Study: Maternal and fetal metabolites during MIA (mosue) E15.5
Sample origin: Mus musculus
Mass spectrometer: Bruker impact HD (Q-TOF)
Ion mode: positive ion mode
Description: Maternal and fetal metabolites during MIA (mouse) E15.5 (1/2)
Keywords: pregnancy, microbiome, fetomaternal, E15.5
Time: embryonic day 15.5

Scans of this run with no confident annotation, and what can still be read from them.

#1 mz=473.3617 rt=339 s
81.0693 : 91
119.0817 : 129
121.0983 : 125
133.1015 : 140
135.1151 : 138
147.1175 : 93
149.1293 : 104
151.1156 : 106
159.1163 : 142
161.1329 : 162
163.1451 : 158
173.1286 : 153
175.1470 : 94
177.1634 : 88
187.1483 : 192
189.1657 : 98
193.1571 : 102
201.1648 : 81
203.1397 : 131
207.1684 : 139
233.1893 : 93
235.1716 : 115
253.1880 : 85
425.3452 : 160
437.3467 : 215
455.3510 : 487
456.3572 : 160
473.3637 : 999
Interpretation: Ion formula C30H49O4+; adduct and structure open.

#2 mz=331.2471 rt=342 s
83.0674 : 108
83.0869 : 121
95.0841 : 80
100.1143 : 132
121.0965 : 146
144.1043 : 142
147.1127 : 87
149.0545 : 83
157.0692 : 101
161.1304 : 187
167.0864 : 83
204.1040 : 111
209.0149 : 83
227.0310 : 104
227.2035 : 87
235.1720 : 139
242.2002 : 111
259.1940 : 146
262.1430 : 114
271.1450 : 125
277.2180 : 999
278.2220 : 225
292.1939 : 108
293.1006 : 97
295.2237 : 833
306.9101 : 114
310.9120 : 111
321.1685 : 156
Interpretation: Tentative composition C18H35O5+. This spectrum alone may not be enough to confirm it.

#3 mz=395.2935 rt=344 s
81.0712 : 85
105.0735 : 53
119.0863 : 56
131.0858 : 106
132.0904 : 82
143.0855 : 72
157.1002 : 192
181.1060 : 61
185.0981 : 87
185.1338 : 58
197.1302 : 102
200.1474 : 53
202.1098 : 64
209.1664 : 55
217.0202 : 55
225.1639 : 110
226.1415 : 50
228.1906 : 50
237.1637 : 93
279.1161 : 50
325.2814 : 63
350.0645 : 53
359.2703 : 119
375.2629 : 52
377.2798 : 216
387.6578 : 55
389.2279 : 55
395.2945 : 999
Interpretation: Tentative composition C27H39O2+. This scan alone may not settle the call.
